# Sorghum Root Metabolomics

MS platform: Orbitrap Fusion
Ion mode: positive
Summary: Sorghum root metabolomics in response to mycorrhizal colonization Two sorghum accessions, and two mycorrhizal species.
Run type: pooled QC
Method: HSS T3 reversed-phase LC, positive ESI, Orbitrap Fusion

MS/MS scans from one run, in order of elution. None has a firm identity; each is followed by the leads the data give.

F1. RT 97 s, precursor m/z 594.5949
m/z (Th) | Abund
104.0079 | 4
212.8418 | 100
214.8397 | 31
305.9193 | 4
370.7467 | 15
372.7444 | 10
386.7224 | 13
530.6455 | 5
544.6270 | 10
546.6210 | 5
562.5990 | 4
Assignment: Likely inorganic or metal-containing ion. (p = 0.80)

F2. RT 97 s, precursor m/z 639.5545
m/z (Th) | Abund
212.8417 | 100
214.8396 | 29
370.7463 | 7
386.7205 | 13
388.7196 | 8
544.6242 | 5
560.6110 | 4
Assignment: Likely inorganic or metal-containing ion. (p = 0.80)

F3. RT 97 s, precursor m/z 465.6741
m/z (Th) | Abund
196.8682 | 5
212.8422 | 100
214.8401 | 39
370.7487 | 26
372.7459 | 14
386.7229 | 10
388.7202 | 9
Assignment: Likely inorganic or metal-containing ion. (p = 0.80)

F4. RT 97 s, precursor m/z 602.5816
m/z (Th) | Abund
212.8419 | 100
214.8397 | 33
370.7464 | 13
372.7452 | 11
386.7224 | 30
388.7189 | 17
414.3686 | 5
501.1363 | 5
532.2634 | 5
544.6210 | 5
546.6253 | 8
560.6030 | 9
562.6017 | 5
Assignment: Likely inorganic or metal-containing ion. (p = 0.80)

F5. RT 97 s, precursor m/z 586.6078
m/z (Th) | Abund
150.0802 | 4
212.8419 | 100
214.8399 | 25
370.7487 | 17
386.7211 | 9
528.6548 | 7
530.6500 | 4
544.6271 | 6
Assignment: Likely inorganic or metal-containing ion. (p = 0.80)

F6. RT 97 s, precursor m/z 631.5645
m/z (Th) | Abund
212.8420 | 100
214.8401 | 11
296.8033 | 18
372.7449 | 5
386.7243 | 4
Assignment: Likely inorganic or metal-containing ion. (p = 0.80)

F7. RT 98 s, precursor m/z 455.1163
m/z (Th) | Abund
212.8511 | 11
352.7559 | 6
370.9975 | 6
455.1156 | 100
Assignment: Tentative composition C18H24NaO12+. A better scan would help confirm this.

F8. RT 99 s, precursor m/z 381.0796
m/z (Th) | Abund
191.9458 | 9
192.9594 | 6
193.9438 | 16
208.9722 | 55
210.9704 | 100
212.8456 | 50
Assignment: Likely inorganic or metal-containing ion. (p = 0.80)

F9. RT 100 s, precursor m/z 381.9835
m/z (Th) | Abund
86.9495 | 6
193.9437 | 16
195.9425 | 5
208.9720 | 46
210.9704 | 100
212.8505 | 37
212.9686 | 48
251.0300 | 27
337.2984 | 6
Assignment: Likely inorganic or metal-containing ion. (p = 0.80)

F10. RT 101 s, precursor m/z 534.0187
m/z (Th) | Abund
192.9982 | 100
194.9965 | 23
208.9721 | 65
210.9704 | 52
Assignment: Likely inorganic or metal-containing ion. (p = 0.80)

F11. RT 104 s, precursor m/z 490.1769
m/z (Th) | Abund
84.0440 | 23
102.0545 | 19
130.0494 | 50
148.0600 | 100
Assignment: Likely magnesium adduct ion: MgC17H30N4O11+. (p = 0.56)

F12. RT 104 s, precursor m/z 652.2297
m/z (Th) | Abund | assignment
84.0439 | 13 | C4H6NO+
85.0279 | 7 | C4H5O2+
102.0544 | 14 | C4H8NO2+
127.0384 | 13 | C6H7O3+
130.0493 | 40 | C5H8NO3+
145.0490 | 9 | C6H9O4+
148.0599 | 100 | C5H10NO4+
Assignment: Tentative composition C23H42NO20+. This ion alone may not settle the call. (p = 0.75)

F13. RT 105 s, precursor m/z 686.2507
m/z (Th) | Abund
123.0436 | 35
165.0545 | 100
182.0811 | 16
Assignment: Fragments with one fitting formula: 123.0436 C7H7O2+. Candidate ion formulas, none certain: C35H41N3NaO8S+, score 0.14. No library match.

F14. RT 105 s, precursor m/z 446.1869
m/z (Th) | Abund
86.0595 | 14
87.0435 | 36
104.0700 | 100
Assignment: Fragments with one fitting formula: 104.0700 C4H10NO2+, 87.0435 C4H7O2+, 86.0595 C4H8NO+. Candidate ion formulas, none certain: C16H32NO13+, score 0.87. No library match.

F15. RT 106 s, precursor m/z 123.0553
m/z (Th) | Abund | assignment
80.0490 | 100 | C5H6N+ (loss of HNCO)
96.0439 | 42 | C5H6NO+ (loss of HCN)
106.0282 | 9 | C6H4NO+ (loss of NH3)
123.0548 | 68 | C6H7N2O+ (precursor)
Assignment: [M+H]+ of C6H6N2O, probably Nicotinamide, NC(=O)c1cccnc1. Likely class: Pyridines and derivatives. (p = 0.88).
Ranked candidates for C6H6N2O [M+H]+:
  Nicotinamide, NC(=O)c1cccnc1 (0.88)
  something else (0.12)

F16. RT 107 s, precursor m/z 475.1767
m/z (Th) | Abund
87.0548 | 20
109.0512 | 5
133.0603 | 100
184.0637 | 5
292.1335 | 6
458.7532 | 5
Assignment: Tentative composition C20H24N7O7+. The selected precursor is its M+1 isotope peak. (p = 0.69)
